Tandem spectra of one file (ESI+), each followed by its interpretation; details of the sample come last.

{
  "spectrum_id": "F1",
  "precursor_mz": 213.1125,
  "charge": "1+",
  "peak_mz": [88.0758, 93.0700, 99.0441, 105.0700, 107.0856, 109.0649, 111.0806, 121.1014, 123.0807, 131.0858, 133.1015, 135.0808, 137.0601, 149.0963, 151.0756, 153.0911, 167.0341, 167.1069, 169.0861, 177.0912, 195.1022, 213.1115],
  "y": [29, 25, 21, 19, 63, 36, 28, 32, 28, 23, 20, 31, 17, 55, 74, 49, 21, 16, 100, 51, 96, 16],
  "assignment": ["", "C7H9+", "C5H7O2+", "C8H9+", "C8H11+", "C7H9O+", "C7H11O+", "C9H13+", "C8H11O+", "C10H11+", "C10H13+", "C9H11O+", "C8H9O2+", "C10H13O+", "C9H11O2+", "C9H13O2+", "", "C10H15O2+", "C9H13O3+", "C11H13O2+", "C11H15O3+", "C11H17O4+ precursor"]
}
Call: Ion formula probably C11H17O4+. A better scan would help confirm this. (p = 0.73). Observed at 1.5 min.

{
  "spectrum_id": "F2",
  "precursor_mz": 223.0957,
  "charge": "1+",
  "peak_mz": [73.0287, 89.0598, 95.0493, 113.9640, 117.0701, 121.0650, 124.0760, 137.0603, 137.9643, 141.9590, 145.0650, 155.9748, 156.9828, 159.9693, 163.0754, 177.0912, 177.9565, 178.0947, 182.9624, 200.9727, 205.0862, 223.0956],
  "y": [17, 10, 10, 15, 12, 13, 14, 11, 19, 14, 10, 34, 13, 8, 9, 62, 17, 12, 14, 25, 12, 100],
  "assignment": ["C3H5O2+", "C4H9O2+", "C6H7O+", "", "C9H9+", "C8H9O+", "", "C8H9O2+", "", "", "C10H9O+", "", "", "", "C10H11O2+", "C11H13O2+", "", "", "", "", "C12H13O3+", "C12H15O4+ precursor"]
}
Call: Ion formula probably C12H15O4+. The call may need more than this one scan. (p = 0.56). Observed at 1.5 min.

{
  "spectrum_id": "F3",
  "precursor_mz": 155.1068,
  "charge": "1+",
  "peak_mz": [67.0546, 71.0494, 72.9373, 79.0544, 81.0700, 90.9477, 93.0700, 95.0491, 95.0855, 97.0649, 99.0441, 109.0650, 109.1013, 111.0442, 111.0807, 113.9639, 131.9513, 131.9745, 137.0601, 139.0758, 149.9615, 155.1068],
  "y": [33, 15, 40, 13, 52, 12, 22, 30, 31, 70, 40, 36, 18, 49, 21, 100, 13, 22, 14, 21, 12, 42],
  "assignment": ["C5H7+", "C4H7O+", "", "C6H7+", "C6H9+", "", "C7H9+", "C6H7O+", "C7H11+", "C6H9O+", "C5H7O2+", "C7H9O+", "C8H13+", "C6H7O2+", "C7H11O+", "", "", "", "", "C8H11O2+", "", "C9H15O2+ precursor"]
}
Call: C9H15O2+; most likely C9H14O2 as [M+H]+. No structure assigned. (p = 0.88). Observed at 1.5 min.

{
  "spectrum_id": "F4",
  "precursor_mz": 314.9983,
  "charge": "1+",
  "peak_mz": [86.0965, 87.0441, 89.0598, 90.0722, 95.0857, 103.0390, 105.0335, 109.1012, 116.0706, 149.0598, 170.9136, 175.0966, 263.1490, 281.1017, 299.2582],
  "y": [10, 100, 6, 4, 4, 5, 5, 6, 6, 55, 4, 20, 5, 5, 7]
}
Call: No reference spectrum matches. Formula: undetermined. Fragments with one fitting formula: 109.1012 C8H13+, 89.0598 C4H9O2+, 87.0441 C4H7O2+, 86.0965 C5H12N+. Observed at 1.5 min.

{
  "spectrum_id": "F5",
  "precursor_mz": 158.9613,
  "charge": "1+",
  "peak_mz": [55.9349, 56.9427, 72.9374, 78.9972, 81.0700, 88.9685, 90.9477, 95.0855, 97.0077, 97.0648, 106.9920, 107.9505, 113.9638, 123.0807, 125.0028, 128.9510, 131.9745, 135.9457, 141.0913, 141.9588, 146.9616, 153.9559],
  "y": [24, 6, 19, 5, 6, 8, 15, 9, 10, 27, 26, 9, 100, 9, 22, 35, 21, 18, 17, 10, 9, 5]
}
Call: Reads as inorganic or metal-containing ion. (p = 0.80). Observed at 1.5 min.

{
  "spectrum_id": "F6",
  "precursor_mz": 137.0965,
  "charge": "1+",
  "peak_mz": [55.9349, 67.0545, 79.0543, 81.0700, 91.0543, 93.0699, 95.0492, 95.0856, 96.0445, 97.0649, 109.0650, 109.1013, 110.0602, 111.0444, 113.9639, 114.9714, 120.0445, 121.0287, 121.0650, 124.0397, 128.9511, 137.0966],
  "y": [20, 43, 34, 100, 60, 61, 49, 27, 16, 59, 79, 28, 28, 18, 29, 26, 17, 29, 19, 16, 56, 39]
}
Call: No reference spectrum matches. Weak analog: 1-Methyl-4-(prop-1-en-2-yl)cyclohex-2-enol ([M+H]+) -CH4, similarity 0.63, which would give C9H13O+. Candidate ion formulas, none certain: C9H13O+ (63% of fragment height). Mass differences fit CO to 109.1013, C2H4 to 109.0650, C3H6 to 95.0492, C2H6O to 91.0543. Fragments with one fitting formula: 121.0650 C8H9O+, 109.1013 C8H13+, 109.0650 C7H9O+, 97.0649 C6H9O+, 95.0856 C7H11+, 95.0492 C6H7O+, 93.0699 C7H9+, 91.0543 C7H7+, 81.0700 C6H9+, 79.0543 C6H7+, 67.0545 C5H7+. Possible markers: 91.0543 (benzyl or tropylium). Observed at 1.6 min.

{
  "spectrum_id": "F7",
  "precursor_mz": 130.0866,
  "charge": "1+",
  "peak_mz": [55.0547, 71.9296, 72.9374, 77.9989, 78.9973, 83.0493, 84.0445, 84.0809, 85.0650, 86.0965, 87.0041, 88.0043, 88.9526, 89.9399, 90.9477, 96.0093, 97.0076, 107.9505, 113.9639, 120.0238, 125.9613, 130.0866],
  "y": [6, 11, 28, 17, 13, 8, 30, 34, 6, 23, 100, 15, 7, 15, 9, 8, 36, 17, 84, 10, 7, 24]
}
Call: C6H12NO2+; most likely C6H11NO2 as [M+H]+. No structure assigned. Some main peaks are unassigned, so the spectrum may be mixed. Observed at 1.6 min.

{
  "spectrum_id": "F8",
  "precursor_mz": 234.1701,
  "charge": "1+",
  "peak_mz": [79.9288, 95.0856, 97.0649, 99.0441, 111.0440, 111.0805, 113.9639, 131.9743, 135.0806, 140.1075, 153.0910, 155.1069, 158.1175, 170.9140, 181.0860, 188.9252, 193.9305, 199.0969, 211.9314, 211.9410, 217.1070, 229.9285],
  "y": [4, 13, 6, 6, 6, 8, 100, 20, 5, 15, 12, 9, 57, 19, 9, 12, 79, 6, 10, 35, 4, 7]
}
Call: Ion formula probably C11H24NO4+. A better scan would help confirm this. Some main peaks are unassigned, so the spectrum may be mixed. Observed at 1.6 min.

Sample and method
Species: Homo sapiens
Mass spectrometer: Q Exactive
Study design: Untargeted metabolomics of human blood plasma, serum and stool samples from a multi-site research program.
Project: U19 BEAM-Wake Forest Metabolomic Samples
